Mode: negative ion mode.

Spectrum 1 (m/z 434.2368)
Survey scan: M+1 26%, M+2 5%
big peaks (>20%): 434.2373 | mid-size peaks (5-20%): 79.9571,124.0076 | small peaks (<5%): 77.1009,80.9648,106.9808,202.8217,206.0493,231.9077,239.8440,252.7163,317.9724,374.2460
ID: A weak lead: FA 22:6 amide of taurine, C24H37NO4S, [M-H]-. Eluted at 4.1 min.
Peaks: 434.2373 = C24H36NO4S- precursor; 374.2460 = C23H34O4-•; 206.0493 = C7H12NO4S-; 124.0076 = C2H6NO3S-; 106.9808 = C2H3O3S-; 80.9648 = HO3S-

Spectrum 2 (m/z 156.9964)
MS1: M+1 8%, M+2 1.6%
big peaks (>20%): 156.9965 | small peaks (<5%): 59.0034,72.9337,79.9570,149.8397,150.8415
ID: Likely Benzenesulfonic acid, O=S(=O)(O)c1ccccc1 (C6H6O3S, [M-H]-). Eluted at 3.8 min.

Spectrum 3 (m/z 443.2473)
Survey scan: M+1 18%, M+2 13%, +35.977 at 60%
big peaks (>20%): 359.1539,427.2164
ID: Tentative formulas, best first: C23H39O6S- (score 0.86, explains 60%). The first would be C23H40O6S as [M-H]-. If C23H39O6S-: fragment formulas: 427.2164 C22H35O6S-, 359.1539 C17H27O6S-. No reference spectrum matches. Eluted at 3.8 min.

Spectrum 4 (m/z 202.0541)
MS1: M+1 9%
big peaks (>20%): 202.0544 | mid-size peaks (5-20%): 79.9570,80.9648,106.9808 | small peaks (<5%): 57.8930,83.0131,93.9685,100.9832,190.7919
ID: [M-H]- of C8H13NO3S; a weak lead is 2-(2,5-dimethylpyrrol-1-yl)ethanesulfonic acid, Cc1ccc(C)n1CCS(=O)(=O)O or something close to it. Eluted at 3.7 min.
Structure candidates for C8H13NO3S [M-H]-, most likely first: 2-(2,5-dimethylpyrrol-1-yl)ethanesulfonic acid, Cc1ccc(C)n1CCS(=O)(=O)O: 28%; something else: 72%
Peaks: 202.0544 = C8H12NO3S- precursor; 106.9808 = C2H3O3S- loss of C6H9N; 83.0131 = C4H3O2-; 80.9648 = HO3S-

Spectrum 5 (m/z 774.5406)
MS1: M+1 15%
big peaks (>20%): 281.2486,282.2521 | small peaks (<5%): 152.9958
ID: Ion formula probably C42H78O10P-. Eluted at 7.4 min.

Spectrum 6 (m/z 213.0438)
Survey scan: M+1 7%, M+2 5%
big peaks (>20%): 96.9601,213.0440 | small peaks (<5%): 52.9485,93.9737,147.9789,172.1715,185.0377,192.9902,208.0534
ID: Ion formula probably C6H13O6S-. Class: Organic sulfuric acids and derivatives. Eluted at 2.9 min.
Peaks: 213.0440 = C6H13O6S- precursor; 96.9601 = HO4S-

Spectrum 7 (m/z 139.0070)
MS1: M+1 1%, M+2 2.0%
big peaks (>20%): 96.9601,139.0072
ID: Ion formula C3H7O4S-; adduct and structure open. A better scan would help confirm this. Eluted at 2.6 min.
Structure candidates for C3H8O4S [M-H]-, most likely first: propyl hydrogen sulfate, CCCOS(=O)(=O)O: 11%; propan-2-yl hydrogen sulfate, CC(C)OS(=O)(=O)O: 7%; 3-hydroxypropane-1-sulfonic acid, O=S(=O)(O)CCCO: 3%; something else: 79%
Peaks: 139.0072 = C3H7O4S- precursor; 96.9601 = HO4S- loss of C3H6

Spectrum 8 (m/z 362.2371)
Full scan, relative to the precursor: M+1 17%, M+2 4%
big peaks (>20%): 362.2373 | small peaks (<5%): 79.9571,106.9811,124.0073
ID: [M-H]- of C18H37NO4S; probably Tau-C16:0, CCCCCCCCCCCCCCCC(=O)NCCS(=O)(=O)O or a near isomer. Class: Fatty Acyls. Eluted at 4.3 min.
Structure candidates for C18H37NO4S [M-H]-, most likely first: Tau-C16:0, CCCCCCCCCCCCCCCC(=O)NCCS(=O)(=O)O: 80%; something else: 20%
Peaks: 362.2373 = C18H36NO4S- precursor; 124.0073 = C2H6NO3S-; 106.9811 = C2H3O3S-

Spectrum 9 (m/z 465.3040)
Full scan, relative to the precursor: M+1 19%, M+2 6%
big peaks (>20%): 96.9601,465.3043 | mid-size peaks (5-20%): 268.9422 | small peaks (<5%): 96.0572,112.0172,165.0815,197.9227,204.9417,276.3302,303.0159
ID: [M-H]- of C27H46O4S; a weak lead is cholesterol sulfate, CC(C)CCCC(C)C1CCC2C3CC=C4CC(OS(=O)(=O)O)CCC4(C)C3CCC12C or something close to it. Class: Steroids and steroid derivatives. Eluted at 3.1 min.
Structure candidates for C27H46O4S [M-H]-, most likely first: cholesterol sulfate, CC(C)CCCC(C)C1CCC2C3CC=C4CC(OS(=O)(=O)O)CCC4(C)C3CCC12C: 50%; 5a-cholest-7-en-3b-ol sulfate, CC(C)CCCC(C)C1CCC2C3=CCC4CC(OS(=O)(=O)O)CCC4(C)C3CCC21C: 5%; CC(C)CCCC(C)C1CCC2C3CC=C4C(OS(=O)(=O)O)CCCC4(C)C3CCC12C: 3%; something else: 42%
Peaks: 465.3043 = C27H45O4S- precursor; 96.9601 = HO4S-

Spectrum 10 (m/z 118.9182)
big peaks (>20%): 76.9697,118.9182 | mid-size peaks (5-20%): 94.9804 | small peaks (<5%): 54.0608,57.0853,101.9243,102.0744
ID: Reads as inorganic or metal-containing ion. The spectrum may be mixed. Eluted at 0.1 min.

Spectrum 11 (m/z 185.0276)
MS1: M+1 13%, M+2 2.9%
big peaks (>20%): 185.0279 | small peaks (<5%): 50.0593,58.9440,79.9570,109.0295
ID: C8H9O3S-; most likely C8H10O3S as [M-H]-. No structure assigned. Eluted at 3.7 min.
Structure candidates for C8H10O3S [M-H]-, most likely first: 4-ethylphenylsulfonic acid, CCc1ccc(S(=O)(=O)O)cc1: 24%; 2,3-dimethylbenzenesulfonic acid, Cc1cccc(S(=O)(=O)O)c1C: 6%; 2,4-Dimethylbenzenesulfonic acid, Cc1ccc(S(=O)(=O)O)c(C)c1: 5%; something else: 65%
Peaks: 185.0279 = C8H9O3S- precursor; 109.0295 = C6H5O2- loss of C2H4OS

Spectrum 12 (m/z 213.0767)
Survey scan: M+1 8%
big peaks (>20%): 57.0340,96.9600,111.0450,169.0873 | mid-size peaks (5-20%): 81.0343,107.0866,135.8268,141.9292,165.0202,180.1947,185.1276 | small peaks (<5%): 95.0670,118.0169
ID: C10H13O5-; most likely C10H14O5 as [M-H]-. No structure assigned. Eluted at 4.3 min.
Peaks: 169.0873 = C9H13O3- loss of CO2; 165.0202 = C8H5O4- loss of C2H8O; 111.0450 = C6H7O2-; 107.0866 = C8H11-; 81.0343 = C5H5O-; 57.0340 = C3H5O-

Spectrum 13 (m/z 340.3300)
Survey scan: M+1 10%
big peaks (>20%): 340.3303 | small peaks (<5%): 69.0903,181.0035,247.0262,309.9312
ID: Ion formula probably C22H43O2-. What was isolated is the M+1 isotope of that ion. Eluted at 4.6 min.

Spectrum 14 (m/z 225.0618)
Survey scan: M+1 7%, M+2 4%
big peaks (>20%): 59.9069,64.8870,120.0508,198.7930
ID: Ion formula probably C7H13O8-. Eluted at 4.4 min.

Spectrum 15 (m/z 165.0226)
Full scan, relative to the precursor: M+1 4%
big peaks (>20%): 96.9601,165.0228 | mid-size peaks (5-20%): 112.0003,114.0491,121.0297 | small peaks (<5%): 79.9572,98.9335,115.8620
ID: Ion formula C5H9O4S-; adduct and structure open. A better scan would help confirm this. Eluted at 3.1 min.
Peaks: 165.0228 = C5H9O4S- precursor; 96.9601 = HO4S- loss of C5H8

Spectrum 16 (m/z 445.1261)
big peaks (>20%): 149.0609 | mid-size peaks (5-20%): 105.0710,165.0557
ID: Low-mass fragments fit 105.0710 C8H9-. Tentative formulas, best first: C22H25N2O4S2- (score 0.49, explains 86%); C21H21N2O9- (score 0.43, explains 81%). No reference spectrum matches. Eluted at 5.2 min.

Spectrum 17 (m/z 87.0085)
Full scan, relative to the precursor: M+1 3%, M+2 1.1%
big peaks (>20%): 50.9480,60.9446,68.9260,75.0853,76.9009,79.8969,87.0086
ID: Reads as inorganic or metal-containing ion. Eluted at 0.8 min.

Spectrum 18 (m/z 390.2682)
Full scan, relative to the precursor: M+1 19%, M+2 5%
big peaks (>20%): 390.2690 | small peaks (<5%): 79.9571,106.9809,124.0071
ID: [M-H]- of C20H41NO4S; a weak lead is Tau-C18:0, CCCCCCCCCCCCCCCCCC(=O)NCCS(=O)(=O)O or something close to it. Class: Fatty Acyls. Eluted at 4.2 min.
Structure candidates for C20H41NO4S [M-H]-, most likely first: Tau-C18:0, CCCCCCCCCCCCCCCCCC(=O)NCCS(=O)(=O)O: 59%; something else: 41%
Peaks: 390.2690 = C20H40NO4S- precursor; 124.0071 = C2H6NO3S-; 106.9809 = C2H3O3S-

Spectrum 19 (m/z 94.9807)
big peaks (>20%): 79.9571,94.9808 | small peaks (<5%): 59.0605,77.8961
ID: Tentatively Methanesulfonic acid, CS(=O)(=O)O (CH4O3S, [M-H]-). Class: Organic sulfonic acids and derivatives. Eluted at 2.7 min.
Structure candidates for CH4O3S [M-H]-, most likely first: Methanesulfonic acid, CS(=O)(=O)O: 60%; methyl hydrogen sulfite, COS(=O)O: 3%; methanesulfinoperoxoic acid, CS(=O)OO: 3%; something else: 34%

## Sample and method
Sample origin: Mus musculus
Acquired on: Thermo Exactive Plus Orbitrap
Material: bone marrow-derived macrophages
Treatment: cystine starvation plus LPS
Genotype: wild type
Method: HILIC, negative mode
Time: 9 h
Sample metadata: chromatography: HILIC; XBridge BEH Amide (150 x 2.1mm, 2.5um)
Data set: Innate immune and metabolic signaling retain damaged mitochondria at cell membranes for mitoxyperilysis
